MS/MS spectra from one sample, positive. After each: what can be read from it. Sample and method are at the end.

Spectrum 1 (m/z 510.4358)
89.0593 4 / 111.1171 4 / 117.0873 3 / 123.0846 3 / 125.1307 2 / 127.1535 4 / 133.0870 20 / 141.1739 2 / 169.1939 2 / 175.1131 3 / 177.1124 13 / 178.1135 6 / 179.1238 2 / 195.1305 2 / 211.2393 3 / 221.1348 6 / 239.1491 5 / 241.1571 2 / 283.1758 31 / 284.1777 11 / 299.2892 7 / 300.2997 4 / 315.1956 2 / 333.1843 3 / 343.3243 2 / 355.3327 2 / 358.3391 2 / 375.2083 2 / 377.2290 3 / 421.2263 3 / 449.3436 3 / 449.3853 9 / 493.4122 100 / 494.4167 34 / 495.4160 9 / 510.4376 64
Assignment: Tentatively CCCCCCCCCCCCCCCOCCOCCOCCOCCOCCOCCO or a related isomer (C27H56O7, [M+NH4]+). Likely class: Organooxygen compounds. (p = 0.61). Elutes at 7.7 min.
Annotated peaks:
510.4376 precursor
493.4122 C27H57O7+ (loss of NH3)
449.3853 C25H53O6+ (loss of C2H7NO)
283.1758 C12H27O7+
239.1491 C10H23O6+
111.1171 C8H15+
Structure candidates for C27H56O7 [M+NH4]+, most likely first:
CCCCCCCCCCCCCCCOCCOCCOCCOCCOCCOCCO, p=0.61
something else, p=0.39

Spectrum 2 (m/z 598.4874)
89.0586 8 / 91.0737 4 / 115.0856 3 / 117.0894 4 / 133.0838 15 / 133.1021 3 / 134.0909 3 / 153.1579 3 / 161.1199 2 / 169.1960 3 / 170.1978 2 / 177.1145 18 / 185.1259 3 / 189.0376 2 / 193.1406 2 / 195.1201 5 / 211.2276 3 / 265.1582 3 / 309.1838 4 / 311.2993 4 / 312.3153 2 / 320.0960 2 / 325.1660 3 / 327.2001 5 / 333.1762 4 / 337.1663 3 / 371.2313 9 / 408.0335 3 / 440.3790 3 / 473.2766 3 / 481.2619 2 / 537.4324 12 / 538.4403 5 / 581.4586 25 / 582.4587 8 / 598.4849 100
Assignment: Tentative composition C31H68NO9+. (p = 0.62). Elutes at 7.7 min.
Annotated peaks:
598.4849 precursor
582.4587 C30H64NO9+ (loss of CH4)
581.4586 C31H65O9+ (loss of NH3)
537.4324 C29H61O8+ (loss of C2H7NO)
327.2001 C14H31O8+
189.0376 C7H9O6+
169.1960 C12H25+
133.1021 C10H13+

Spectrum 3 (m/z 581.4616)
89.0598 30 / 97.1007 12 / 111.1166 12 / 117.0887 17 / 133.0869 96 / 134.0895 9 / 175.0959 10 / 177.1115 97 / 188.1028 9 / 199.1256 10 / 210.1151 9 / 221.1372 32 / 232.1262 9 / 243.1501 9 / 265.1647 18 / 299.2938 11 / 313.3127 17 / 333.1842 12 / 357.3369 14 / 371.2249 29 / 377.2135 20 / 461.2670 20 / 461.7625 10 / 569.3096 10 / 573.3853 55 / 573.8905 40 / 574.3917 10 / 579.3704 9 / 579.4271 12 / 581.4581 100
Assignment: C31H65O9+; most likely C31H64O9 as [M+H]+. No structure assigned. Likely class: Organooxygen compounds. (p = 0.90). Elutes at 7.7 min.
Annotated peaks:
581.4581 precursor
371.2249 C16H35O9+
357.3369 C22H45O3+
299.2938 C19H39O2+
265.1647 C12H25O6+
175.0959 C8H15O4+
111.1166 C8H15+
97.1007 C7H13+
Structure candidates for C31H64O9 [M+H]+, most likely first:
CCCCCCCCCCCCCCCOCCOCCOCCOCCOCCOCCOCCOCCO, p=0.31
CCCCCCCCCCCCCOCC(C)OCC(C)OCCOCCOCCOCCOCCOCCO, p=0.05
something else, p=0.64

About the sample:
Organism: Homo sapiens
Mass spectrometer: maXis
Preparation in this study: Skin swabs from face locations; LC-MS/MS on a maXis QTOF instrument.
This injection: material: facial skin swab; time: day 14, 84 hours after use; treatment: Colgate facial cleanser
Study: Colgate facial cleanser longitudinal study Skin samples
Tags: Facial cleanser, skin, temporal
